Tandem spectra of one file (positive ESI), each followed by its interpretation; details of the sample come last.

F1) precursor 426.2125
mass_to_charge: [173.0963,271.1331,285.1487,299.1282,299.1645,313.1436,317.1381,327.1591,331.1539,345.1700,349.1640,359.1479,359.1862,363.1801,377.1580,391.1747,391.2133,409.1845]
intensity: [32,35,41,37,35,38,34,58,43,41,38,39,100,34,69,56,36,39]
ion: ["C12H13O+",null,"C18H21O3+","C18H19O4+","C19H23O3+","C19H21O4+","C18H21O5+","C20H23O4+ loss of CH9NO4","C19H23O5+ loss of C2H9NO3","C20H25O5+ loss of CH7NO3","C19H25O6+ loss of C2H7NO2","C20H23O6+ loss of CH9NO2",null,"C20H27O6+ loss of CH5NO2",null,"C21H27O7+ loss of H2O + NH3",null,"C21H29O8+ loss of NH3"]
ID: Likely formula C21H28O8 ([M+NH4]+, ion C21H32NO8+). RT = 481 s

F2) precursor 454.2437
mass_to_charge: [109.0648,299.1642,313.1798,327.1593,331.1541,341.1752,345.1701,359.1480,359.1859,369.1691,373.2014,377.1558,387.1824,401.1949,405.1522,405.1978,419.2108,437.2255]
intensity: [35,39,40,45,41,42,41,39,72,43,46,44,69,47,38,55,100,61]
ion: ["C7H9O+",null,"C20H25O3+","C20H23O4+",null,"C21H25O4+","C20H25O5+","C20H23O6+ loss of C3H13NO2","C21H27O5+ loss of C2H9NO3","C22H25O5+ loss of CH11NO3","C22H29O5+ loss of CH7NO3",null,null,"C23H29O6+ loss of 2 H2O + NH3",null,null,null,null]
ID: Ion formula C23H36NO8+; adduct and structure open. RT = 482 s

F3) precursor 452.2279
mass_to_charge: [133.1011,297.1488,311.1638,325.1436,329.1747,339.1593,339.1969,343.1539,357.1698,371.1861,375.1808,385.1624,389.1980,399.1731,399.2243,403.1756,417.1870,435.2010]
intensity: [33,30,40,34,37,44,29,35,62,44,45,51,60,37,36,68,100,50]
ion: ["C10H13+",null,"C20H23O3+","C20H21O4+","C20H25O4+","C21H23O4+","C22H27O3+","C20H23O5+","C21H25O5+ loss of C2H9NO3","C22H27O5+ loss of CH7NO3","C21H27O6+ loss of C2H7NO2",null,null,null,"C20H33NO7+•","C22H27O7+ loss of CH7NO",null,"C23H31O8+ loss of NH3"]
ID: Ion formula C23H34NO8+; adduct and structure open. This scan alone may not settle the call. RT = 483 s

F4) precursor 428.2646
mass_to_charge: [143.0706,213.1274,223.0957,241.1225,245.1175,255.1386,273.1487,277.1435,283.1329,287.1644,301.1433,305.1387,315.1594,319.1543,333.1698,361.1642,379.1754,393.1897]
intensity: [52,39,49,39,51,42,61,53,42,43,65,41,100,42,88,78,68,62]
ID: Likely formula C22H34O7 ([M+NH4]+, ion C22H38NO7+). Much of the strong signal is not assigned to this ion. RT = 491 s

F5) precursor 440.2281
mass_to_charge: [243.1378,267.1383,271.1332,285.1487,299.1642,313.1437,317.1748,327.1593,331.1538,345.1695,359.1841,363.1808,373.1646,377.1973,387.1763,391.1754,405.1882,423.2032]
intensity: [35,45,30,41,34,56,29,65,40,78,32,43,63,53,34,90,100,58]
ion: ["C16H19O2+",null,null,null,"C19H23O3+","C19H21O4+","C19H25O4+","C20H23O4+","C19H23O5+","C20H25O5+ loss of C2H9NO3",null,"C20H27O6+ loss of C2H7NO2","C21H25O6+ loss of CH9NO2","C21H29O6+ loss of CH5NO2",null,"C21H27O7+ loss of CH7NO",null,"C22H31O8+ loss of NH3"]
ID: Likely formula C22H30O8 ([M+NH4]+, ion C22H34NO8+). RT = 492 s

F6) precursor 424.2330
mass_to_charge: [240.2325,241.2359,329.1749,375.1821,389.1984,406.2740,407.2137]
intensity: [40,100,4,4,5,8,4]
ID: Ion formula C22H34NO7+; adduct and structure open. Much of the strong signal is not assigned to this ion. RT = 495 s

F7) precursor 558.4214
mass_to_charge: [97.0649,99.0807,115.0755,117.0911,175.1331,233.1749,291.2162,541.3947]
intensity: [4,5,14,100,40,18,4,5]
ion: ["C6H9O+","C6H11O+","C6H11O2+","C6H13O2+","C9H19O3+","C12H25O4+","C15H31O5+","C27H57O10+ loss of NH3"]
ID: [M+NH4]+ of C27H56O10; best candidate, uncertain: PPG (9), CC(O)COC(C)COC(C)COC(C)COC(C)COC(C)COC(C)COC(C)COC(C)CO. Likely class: Organooxygen compounds. RT = 499 s.
Candidates for C27H56O10 [M+NH4]+, with the chance of each: PPG (9), CC(O)COC(C)COC(C)COC(C)COC(C)COC(C)COC(C)COC(C)COC(C)CO (65%) | something else (35%)

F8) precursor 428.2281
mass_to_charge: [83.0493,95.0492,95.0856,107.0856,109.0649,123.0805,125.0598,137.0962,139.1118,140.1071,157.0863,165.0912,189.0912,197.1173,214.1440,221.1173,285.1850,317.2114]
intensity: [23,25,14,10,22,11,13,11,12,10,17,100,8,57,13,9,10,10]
ion: ["C5H7O+","C6H7O+","C7H11+","C8H11+","C7H9O+","C8H11O+","C7H9O2+","C9H13O+","C9H15O+",null,"C8H13O3+","C10H13O2+","C12H13O2+","C11H17O3+","C11H20NO3+","C13H17O3+","C19H25O2+","C20H29O3+"]
ID: Likely formula C21H30O8 ([M+NH4]+, ion C21H34NO8+). This scan alone may not settle the call. RT = 499 s

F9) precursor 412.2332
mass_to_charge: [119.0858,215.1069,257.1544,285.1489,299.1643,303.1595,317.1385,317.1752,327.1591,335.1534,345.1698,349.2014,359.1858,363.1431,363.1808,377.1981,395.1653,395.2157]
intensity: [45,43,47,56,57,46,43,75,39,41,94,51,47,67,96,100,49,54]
ion: ["C9H11+","C14H15O2+",null,"C18H21O3+","C19H23O3+","C18H23O4+","C18H21O5+ loss of C3H13NO2","C19H25O4+ loss of C2H9NO3","C20H23O4+ loss of CH11NO3",null,"C20H25O5+ loss of CH9NO2","C20H29O5+ loss of CH5NO2","C21H27O5+ loss of 2 H2O + NH3",null,"C20H27O6+ loss of CH7NO",null,null,null]
ID: Likely formula C21H30O7 ([M+NH4]+, ion C21H34NO7+). RT = 503 s

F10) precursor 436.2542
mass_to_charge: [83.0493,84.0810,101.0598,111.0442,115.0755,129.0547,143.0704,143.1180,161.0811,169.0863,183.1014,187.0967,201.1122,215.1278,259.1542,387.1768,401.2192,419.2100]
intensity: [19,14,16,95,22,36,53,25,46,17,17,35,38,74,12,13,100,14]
ion: ["C5H7O+",null,"C5H9O2+","C6H7O2+","C6H11O2+","C6H9O3+","C7H11O3+",null,"C7H13O4+","C9H13O3+","C10H15O3+","C9H15O4+","C10H17O4+","C11H19O4+","C13H23O5+",null,null,null]
ID: Likely formula C20H34O9 ([M+NH4]+, ion C20H38NO9+). RT = 504 s

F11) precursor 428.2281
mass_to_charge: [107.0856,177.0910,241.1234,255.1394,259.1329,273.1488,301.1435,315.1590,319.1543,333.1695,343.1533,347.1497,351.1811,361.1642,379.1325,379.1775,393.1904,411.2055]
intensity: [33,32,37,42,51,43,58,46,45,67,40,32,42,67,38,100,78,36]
ion: ["C8H11+","C11H13O2+",null,null,null,null,"C18H21O4+","C19H23O4+","C18H23O5+","C19H25O5+ loss of C2H9NO3","C20H23O5+ loss of CH11NO3","C19H23O6+ loss of C2H11NO2","C19H27O6+ loss of C2H7NO2","C20H25O6+ loss of CH9NO2",null,null,"C21H29O7+ loss of H2O + NH3",null]
ID: Likely formula C21H30O8 ([M+NH4]+, ion C21H34NO8+). RT = 508 s

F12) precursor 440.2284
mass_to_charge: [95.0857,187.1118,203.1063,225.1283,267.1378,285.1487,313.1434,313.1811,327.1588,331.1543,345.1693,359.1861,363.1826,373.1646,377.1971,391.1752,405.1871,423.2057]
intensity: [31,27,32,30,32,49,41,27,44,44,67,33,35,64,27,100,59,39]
ion: ["C7H11+","C13H15O+","C13H15O2+","C16H17O+",null,null,"C19H21O4+","C20H25O3+","C20H23O4+","C19H23O5+","C20H25O5+ loss of C2H9NO3","C21H27O5+ loss of CH7NO3",null,"C21H25O6+ loss of CH9NO2","C21H29O6+ loss of CH5NO2","C21H27O7+ loss of CH7NO",null,null]
ID: Likely formula C22H30O8 ([M+NH4]+, ion C22H34NO8+). This scan alone may not settle the call. RT = 510 s

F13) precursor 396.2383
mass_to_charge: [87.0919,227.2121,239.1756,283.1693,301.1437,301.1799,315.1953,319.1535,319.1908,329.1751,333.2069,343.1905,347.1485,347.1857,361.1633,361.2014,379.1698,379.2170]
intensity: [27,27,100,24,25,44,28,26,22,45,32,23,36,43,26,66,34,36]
ion: [null,null,null,"C19H23O2+","C18H21O4+ loss of C3H13NO2","C19H25O3+ loss of C2H9NO3","C20H27O3+ loss of CH7NO3","C18H23O5+ loss of C3H11NO","C19H27O4+ loss of C2H7NO2","C20H25O4+ loss of CH9NO2","C20H29O4+ loss of CH5NO2","C21H27O4+ loss of 2 H2O + NH3",null,"C20H27O5+ loss of CH7NO",null,"C21H29O5+ loss of H2O + NH3",null,null]
ID: Likely formula C21H30O6 ([M+NH4]+, ion C21H34NO6+). RT = 530 s

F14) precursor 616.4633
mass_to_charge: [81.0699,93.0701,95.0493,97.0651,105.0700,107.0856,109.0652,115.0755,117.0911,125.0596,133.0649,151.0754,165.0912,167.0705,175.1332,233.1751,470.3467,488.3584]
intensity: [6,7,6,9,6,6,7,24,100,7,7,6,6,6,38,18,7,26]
ion: ["C6H9+","C7H9+","C6H7O+","C6H9O+","C8H9+","C8H11+","C7H9O+","C6H11O2+","C6H13O2+","C7H9O2+","C9H9O+","C9H11O2+","C10H13O2+","C9H11O3+","C9H19O3+","C12H25O4+",null,null]
ID: Likely PPG (10), CC(O)COC(C)COC(C)COC(C)COC(C)COC(C)COC(C)COC(C)COC(C)COC(C)CO or a close isomer (C30H62O11, [M+NH4]+). RT = 540 s.
Candidates for C30H62O11 [M+NH4]+, with the chance of each: PPG (10), CC(O)COC(C)COC(C)COC(C)COC(C)COC(C)COC(C)COC(C)COC(C)COC(C)CO (21%) | something else (79%)

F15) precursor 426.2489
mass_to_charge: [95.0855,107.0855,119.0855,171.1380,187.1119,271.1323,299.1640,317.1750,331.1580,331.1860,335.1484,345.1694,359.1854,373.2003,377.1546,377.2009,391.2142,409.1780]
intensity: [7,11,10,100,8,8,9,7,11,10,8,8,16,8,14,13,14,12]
ion: ["C7H11+","C8H11+","C9H11+","C10H19O2+","C13H15O+",null,"C19H23O3+","C19H25O4+",null,null,null,"C20H25O5+ loss of C2H11NO2","C21H27O5+ loss of CH9NO2","C22H29O5+ loss of 2 H2O + NH3",null,null,null,null]
ID: Likely formula C22H32O7 ([M+NH4]+, ion C22H36NO7+). RT = 542 s

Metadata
Source given for the study: Ocean Environmental Samples
Acquired on: Q Exactive
Study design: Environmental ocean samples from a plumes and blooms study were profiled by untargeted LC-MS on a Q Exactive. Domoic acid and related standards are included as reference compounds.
Method: Q Exactive LC-MS
Project: 220420 PlumesBlooms EnvMetabOrbi
